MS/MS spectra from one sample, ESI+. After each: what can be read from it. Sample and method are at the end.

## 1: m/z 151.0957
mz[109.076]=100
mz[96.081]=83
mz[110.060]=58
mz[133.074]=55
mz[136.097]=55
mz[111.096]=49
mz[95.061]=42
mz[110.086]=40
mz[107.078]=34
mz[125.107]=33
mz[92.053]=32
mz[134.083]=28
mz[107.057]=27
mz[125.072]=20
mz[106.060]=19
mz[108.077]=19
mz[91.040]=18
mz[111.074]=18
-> Best ion formula, uncertain: C6H15O4+. This scan alone may not settle the call. Much of the strong signal is not assigned to this ion. It comes off at 729 s.

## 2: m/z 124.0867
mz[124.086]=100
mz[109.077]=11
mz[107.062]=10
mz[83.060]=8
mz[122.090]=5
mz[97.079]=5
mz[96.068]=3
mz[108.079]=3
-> Ion formula C6H10N3+; adduct and structure open. It comes off at 730 s.

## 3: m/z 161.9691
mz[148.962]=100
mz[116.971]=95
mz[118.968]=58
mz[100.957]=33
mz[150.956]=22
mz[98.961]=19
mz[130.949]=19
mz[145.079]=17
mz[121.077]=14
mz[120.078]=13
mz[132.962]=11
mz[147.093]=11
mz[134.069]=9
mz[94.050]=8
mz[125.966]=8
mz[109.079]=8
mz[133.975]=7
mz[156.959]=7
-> Reads as inorganic or metal-containing ion. It comes off at 732 s.

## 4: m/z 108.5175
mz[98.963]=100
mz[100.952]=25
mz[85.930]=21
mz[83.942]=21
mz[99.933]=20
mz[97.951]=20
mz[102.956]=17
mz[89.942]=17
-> Reads as inorganic or metal-containing ion. This scan alone may not settle the call. It comes off at 733 s.

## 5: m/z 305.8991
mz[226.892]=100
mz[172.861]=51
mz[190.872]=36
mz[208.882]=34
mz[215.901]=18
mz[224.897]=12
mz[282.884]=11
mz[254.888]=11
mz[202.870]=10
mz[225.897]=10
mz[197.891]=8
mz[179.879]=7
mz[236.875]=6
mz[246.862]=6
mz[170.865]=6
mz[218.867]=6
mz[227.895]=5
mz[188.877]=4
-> Reads as inorganic or metal-containing ion. It comes off at 742 s.

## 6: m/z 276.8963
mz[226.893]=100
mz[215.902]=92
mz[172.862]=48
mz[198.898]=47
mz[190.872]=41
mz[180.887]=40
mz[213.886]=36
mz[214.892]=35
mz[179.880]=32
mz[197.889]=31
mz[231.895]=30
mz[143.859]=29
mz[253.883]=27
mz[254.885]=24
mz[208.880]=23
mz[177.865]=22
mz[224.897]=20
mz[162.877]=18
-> Reads as inorganic or metal-containing ion. It comes off at 744 s.

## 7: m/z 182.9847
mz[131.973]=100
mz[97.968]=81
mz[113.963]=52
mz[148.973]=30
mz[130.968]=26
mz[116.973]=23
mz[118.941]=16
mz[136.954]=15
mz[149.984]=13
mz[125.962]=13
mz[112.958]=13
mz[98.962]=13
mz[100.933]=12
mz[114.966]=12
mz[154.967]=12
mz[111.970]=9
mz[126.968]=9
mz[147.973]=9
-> Reads as inorganic or metal-containing ion. It comes off at 747 s.

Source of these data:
Source: Homo sapiens
MS platform: maXis
Material: breast milk
Extract: methanol-water (4:1)
Method: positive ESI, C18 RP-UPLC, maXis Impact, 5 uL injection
Clinical group: healthy
